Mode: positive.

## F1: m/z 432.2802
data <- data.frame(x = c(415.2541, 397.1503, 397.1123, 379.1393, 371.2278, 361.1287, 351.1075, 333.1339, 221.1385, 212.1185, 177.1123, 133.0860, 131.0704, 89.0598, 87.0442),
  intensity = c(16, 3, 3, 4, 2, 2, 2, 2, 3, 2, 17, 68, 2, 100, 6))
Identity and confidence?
[M+NH4]+ of C18H38O10, probably Nonaethylene glycol, OCCOCCOCCOCCOCCOCCOCCOCCOCCO. Likely class: Organooxygen compounds. Retention time: 4.0 min.
Candidates for C18H38O10 [M+NH4]+, with the chance of each: 0.86 Nonaethylene glycol, OCCOCCOCCOCCOCCOCCOCCOCCOCCO; 0.14 something else
Fragment ions: m/z 415.2541 C18H39O10+; m/z 177.1123 C8H17O4+ from *CCOCCOCCOCCO; m/z 133.0860 C6H13O3+ from *CCOCCOCCO; m/z 89.0598 C4H9O2+ from *CCOCCO; m/z 87.0442 C4H7O2+

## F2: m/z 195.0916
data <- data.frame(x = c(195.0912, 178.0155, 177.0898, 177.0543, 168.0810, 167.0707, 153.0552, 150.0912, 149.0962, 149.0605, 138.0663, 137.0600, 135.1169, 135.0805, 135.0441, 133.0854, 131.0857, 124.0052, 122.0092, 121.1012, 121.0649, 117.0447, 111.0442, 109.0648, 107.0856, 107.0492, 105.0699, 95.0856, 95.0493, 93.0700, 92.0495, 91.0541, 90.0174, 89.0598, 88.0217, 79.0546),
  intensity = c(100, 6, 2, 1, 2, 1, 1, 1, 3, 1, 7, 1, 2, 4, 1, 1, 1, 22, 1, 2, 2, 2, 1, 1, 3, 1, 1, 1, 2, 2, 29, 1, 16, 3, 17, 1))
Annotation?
Tentative composition C13H11N2+. Retention time: 3.9 min.

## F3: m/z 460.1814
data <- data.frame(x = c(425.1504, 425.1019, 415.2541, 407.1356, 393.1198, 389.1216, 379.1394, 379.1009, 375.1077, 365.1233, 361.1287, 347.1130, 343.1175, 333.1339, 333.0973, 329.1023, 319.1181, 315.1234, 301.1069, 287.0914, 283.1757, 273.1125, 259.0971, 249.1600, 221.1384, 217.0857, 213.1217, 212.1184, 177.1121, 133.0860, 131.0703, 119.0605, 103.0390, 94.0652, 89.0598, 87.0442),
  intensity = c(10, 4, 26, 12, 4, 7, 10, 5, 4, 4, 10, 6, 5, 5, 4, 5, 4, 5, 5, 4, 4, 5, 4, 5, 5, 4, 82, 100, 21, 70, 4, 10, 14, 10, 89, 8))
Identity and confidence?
Likely formula C20H26O11 ([M+NH4]+, ion C20H30NO11+). Retention time: 3.8 min.

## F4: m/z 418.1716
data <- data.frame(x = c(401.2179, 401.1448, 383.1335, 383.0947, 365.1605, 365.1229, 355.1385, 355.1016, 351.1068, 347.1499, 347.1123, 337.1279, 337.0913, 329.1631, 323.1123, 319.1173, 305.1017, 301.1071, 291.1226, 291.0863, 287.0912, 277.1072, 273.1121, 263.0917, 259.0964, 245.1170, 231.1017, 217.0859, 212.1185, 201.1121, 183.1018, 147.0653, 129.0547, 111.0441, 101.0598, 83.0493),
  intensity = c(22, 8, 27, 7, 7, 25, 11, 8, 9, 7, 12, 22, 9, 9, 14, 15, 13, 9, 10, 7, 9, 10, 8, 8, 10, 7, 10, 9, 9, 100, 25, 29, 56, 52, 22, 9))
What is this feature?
Likely formula C18H24O10 ([M+NH4]+, ion C18H28NO10+). A better scan would help confirm this. Retention time: 4.0 min.
Fragment ions: m/z 401.1448 C18H25O10+; m/z 383.1335 C18H23O9+; m/z 365.1229 C18H21O8+; m/z 355.1385 C17H23O8+; m/z 355.1016 C16H19O9+; m/z 351.1068 C17H19O8+; m/z 347.1123 C18H19O7+; m/z 337.1279 C17H21O7+; m/z 337.0913 C16H17O8+; m/z 323.1123 C16H19O7+; m/z 319.1173 C17H19O6+; m/z 305.1017 C16H17O6+; m/z 301.1071 C17H17O5+; m/z 291.1226 C16H19O5+; m/z 291.0863 C15H15O6+; m/z 287.0912 C16H15O5+; m/z 277.1072 C15H17O5+; m/z 273.1121 C16H17O4+; m/z 259.0964 C15H15O4+; m/z 245.1170 C15H17O3+; m/z 217.0859 C13H13O3+; m/z 201.1121 C10H17O4+; m/z 183.1018 C10H15O3+; m/z 147.0653 C6H11O4+; m/z 129.0547 C6H9O3+; m/z 111.0441 C6H7O2+; m/z 101.0598 C5H9O2+; m/z 83.0493 C5H7O+

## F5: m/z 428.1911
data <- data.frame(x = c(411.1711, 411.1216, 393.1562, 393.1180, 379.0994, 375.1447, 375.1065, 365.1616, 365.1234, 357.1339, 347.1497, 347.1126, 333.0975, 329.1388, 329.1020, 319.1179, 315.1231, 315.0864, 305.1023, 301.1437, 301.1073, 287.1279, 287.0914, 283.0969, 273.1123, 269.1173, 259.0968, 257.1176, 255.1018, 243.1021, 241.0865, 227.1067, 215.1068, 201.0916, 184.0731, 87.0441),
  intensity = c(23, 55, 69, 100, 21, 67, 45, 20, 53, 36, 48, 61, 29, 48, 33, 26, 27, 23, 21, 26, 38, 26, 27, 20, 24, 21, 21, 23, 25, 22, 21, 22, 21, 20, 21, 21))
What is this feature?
Likely formula C20H26O9 ([M+NH4]+, ion C20H30NO9+). Retention time: 4.1 min.
Fragment ions: m/z 393.1562 C20H25O8+; m/z 375.1447 C20H23O7+; m/z 365.1234 C18H21O8+; m/z 357.1339 C20H21O6+; m/z 347.1497 C19H23O6+; m/z 347.1126 C18H19O7+; m/z 333.0975 C17H17O7+; m/z 329.1388 C19H21O5+; m/z 329.1020 C18H17O6+; m/z 319.1179 C17H19O6+; m/z 315.1231 C18H19O5+; m/z 315.0864 C17H15O6+; m/z 301.1437 C18H21O4+; m/z 301.1073 C17H17O5+; m/z 287.1279 C17H19O4+; m/z 283.0969 C17H15O4+; m/z 269.1173 C17H17O3+; m/z 227.1067 C15H15O2+; m/z 215.1068 C14H15O2+; m/z 201.0916 C13H13O2+; m/z 184.0731 C9H12O4+•; m/z 87.0441 C4H7O2+

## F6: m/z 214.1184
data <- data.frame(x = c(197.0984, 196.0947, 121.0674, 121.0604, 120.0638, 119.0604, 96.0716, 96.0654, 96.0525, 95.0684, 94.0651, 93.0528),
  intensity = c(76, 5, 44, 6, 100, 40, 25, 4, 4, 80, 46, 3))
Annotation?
Fragments with one fitting formula: 94.0651 C6H8N+. Retention time: 4.0 min.

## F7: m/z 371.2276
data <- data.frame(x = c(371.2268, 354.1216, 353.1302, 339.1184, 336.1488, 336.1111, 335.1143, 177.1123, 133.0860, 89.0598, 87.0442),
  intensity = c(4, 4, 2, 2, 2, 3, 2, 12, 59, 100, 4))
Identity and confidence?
Tentatively Octaethylene glycol, OCCOCCOCCOCCOCCOCCOCCOCCO (C16H34O9, [M+H]+). Retention time: 3.7 min.
Candidates for C16H34O9 [M+H]+, with the chance of each: 0.65 Octaethylene glycol, OCCOCCOCCOCCOCCOCCOCCOCCO; 0.35 something else
Fragment ions: m/z 371.2268 C16H35O9+ (precursor); m/z 177.1123 C8H17O4+; m/z 133.0860 C6H13O3+; m/z 89.0598 C4H9O2+; m/z 87.0442 C4H7O2+

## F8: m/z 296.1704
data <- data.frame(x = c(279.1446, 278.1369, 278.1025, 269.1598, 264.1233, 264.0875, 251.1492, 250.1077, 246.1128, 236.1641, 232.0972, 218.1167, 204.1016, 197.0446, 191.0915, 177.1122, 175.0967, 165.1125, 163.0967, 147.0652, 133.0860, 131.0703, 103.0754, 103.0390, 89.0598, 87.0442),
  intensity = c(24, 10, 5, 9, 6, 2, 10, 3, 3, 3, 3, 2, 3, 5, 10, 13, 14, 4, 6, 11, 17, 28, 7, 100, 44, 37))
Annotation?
Tentatively 1,4,7,10,13,16-hexaoxacyclooctadecan-2-one, O=C1COCCOCCOCCOCCOCCO1 (C12H22O7, [M+NH4]+). Retention time: 3.7 min.
Candidates for C12H22O7 [M+NH4]+, with the chance of each: 0.65 1,4,7,10,13,16-hexaoxacyclooctadecan-2-one, O=C1COCCOCCOCCOCCOCCO1; 0.35 something else
Fragment ions: m/z 279.1446 C12H23O7+; m/z 269.1598 C11H25O7+; m/z 251.1492 C11H23O6+; m/z 191.0915 C8H15O5+; m/z 177.1122 C8H17O4+; m/z 175.0967 C8H15O4+; m/z 163.0967 C7H15O4+; m/z 147.0652 C6H11O4+; m/z 133.0860 C6H13O3+; m/z 131.0703 C6H11O3+; m/z 103.0754 C5H11O2+; m/z 103.0390 C4H7O3+; m/z 89.0598 C4H9O2+; m/z 87.0442 C4H7O2+

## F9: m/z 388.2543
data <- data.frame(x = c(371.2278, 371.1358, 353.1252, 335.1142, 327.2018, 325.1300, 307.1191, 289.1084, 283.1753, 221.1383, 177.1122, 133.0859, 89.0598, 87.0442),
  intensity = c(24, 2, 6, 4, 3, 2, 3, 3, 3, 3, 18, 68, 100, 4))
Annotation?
[M+NH4]+ of C16H34O9, probably Octaethylene glycol, OCCOCCOCCOCCOCCOCCOCCOCCO. Likely class: Organooxygen compounds. Retention time: 3.7 min.
Candidates for C16H34O9 [M+NH4]+, with the chance of each: 0.89 Octaethylene glycol, OCCOCCOCCOCCOCCOCCOCCOCCO; 0.11 something else
Fragment ions: m/z 371.2278 C16H35O9+; m/z 177.1122 C8H17O4+ from *CCOCCOCCOCCO; m/z 133.0859 C6H13O3+ from *CCOCCOCCO; m/z 89.0598 C4H9O2+ from *CCOCCO; m/z 87.0442 C4H7O2+

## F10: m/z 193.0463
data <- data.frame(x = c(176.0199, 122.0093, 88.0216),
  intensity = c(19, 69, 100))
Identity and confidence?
[M+H]+ of C6H12N2OS2, probably (3-amino-3-oxopropyl) N,N-dimethylcarbamodithioate, CN(C)C(=S)SCCC(N)=O. Retention time: 3.8 min.
Candidates for C6H12N2OS2 [M+H]+, with the chance of each: 0.72 (3-amino-3-oxopropyl) N,N-dimethylcarbamodithioate, CN(C)C(=S)SCCC(N)=O; 0.28 something else
Fragment ions: m/z 176.0199 C6H10NOS2+; m/z 122.0093 C3H8NS2+; m/z 88.0216 C3H6NS+

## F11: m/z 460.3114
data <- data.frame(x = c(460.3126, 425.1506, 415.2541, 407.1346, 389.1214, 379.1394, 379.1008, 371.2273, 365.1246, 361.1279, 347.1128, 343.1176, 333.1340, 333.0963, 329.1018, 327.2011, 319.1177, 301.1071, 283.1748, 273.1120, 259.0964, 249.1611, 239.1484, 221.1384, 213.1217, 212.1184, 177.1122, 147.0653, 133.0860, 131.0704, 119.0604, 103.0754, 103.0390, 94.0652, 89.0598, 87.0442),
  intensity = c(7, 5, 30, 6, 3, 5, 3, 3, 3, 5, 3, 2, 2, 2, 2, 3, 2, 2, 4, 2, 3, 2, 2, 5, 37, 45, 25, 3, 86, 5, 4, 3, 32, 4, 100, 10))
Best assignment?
Likely formula C20H42O10 ([M+NH4]+, ion C20H46NO10+). Likely class: Organooxygen compounds. Retention time: 3.9 min.
Candidates for C20H42O10 [M+NH4]+, with the chance of each: 0.54 PEG-10EO, CCOCCOCCOCCOCCOCCOCCOCCOCCOCCO; 0.46 something else
Fragment ions: m/z 460.3126 C20H46NO10+ (precursor); m/z 415.2541 C18H39O10+; m/z 221.1384 C10H21O5+; m/z 177.1122 C8H17O4+; m/z 133.0860 C6H13O3+; m/z 131.0704 C6H11O3+; m/z 103.0390 C4H7O3+; m/z 89.0598 C4H9O2+; m/z 87.0442 C4H7O2+

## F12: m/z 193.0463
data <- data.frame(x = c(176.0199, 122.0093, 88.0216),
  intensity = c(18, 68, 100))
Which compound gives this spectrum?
[M+H]+ of C6H12N2OS2, probably (3-amino-3-oxopropyl) N,N-dimethylcarbamodithioate, CN(C)C(=S)SCCC(N)=O. Retention time: 3.9 min.
Candidates for C6H12N2OS2 [M+H]+, with the chance of each: 0.72 (3-amino-3-oxopropyl) N,N-dimethylcarbamodithioate, CN(C)C(=S)SCCC(N)=O; 0.28 something else
Fragment ions: m/z 176.0199 C6H10NOS2+; m/z 122.0093 C3H8NS2+; m/z 88.0216 C3H6NS+

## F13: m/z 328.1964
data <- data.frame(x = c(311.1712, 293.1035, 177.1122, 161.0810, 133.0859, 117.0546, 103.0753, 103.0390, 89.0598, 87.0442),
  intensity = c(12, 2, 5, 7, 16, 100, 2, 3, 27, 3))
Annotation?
[M+NH4]+ of C13H26O8, probably COC(=O)COCCOCCOCCOCCOCCO. Likely class: Carboxylic acids and derivatives. Retention time: 3.8 min.
Candidates for C13H26O8 [M+NH4]+, with the chance of each: 0.73 COC(=O)COCCOCCOCCOCCOCCO; 0.27 something else
Fragment ions: m/z 311.1712 C13H27O8+; m/z 177.1122 C8H17O4+ from *CCOCCOCCOCCO; m/z 161.0810 C7H13O4+; m/z 133.0859 C6H13O3+ from *CCOCCOCCO; m/z 117.0546 C5H9O3+; m/z 89.0598 C4H9O2+ from *CCOCCO

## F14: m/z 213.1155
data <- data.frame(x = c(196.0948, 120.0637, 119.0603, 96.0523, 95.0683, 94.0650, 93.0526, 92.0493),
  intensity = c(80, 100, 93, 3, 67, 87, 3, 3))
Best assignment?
Fragments with one fitting formula: 94.0650 C6H8N+. Retention time: 3.8 min.

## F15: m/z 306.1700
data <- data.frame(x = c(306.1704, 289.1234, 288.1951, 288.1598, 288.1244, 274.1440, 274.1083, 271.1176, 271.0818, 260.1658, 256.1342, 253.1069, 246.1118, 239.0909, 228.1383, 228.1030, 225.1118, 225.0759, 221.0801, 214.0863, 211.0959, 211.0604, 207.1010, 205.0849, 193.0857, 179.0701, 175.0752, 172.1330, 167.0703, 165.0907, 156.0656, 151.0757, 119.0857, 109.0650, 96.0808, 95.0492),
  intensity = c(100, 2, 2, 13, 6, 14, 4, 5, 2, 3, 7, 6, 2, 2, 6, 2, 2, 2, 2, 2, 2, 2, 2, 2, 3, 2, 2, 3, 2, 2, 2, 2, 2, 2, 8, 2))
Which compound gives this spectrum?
Likely formula C17H23NO4 ([M+H]+, ion C17H24NO4+). Retention time: 3.7 min.
Fragment ions: m/z 306.1704 C17H24NO4+ (precursor); m/z 288.1598 C17H22NO3+; m/z 274.1440 C16H20NO3+; m/z 256.1342 C16H18NO2+; m/z 246.1118 C14H16NO3+; m/z 228.1383 C15H18NO+; m/z 228.1030 C14H14NO2+; m/z 225.1118 C12H17O4+; m/z 221.0801 C12H13O4+; m/z 211.0959 C11H15O4+; m/z 207.1010 C12H15O3+; m/z 193.0857 C11H13O3+; m/z 179.0701 C10H11O3+; m/z 175.0752 C11H11O2+; m/z 172.1330 C9H18NO2+; m/z 167.0703 C9H11O3+; m/z 165.0907 C10H13O2+; m/z 156.0656 C7H10NO3+; m/z 151.0757 C9H11O2+; m/z 119.0857 C9H11+; m/z 109.0650 C7H9O+; m/z 96.0808 C6H10N+; m/z 95.0492 C6H7O+

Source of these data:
Source given for the study: environmental samples
Acquired on: Q Exactive
Study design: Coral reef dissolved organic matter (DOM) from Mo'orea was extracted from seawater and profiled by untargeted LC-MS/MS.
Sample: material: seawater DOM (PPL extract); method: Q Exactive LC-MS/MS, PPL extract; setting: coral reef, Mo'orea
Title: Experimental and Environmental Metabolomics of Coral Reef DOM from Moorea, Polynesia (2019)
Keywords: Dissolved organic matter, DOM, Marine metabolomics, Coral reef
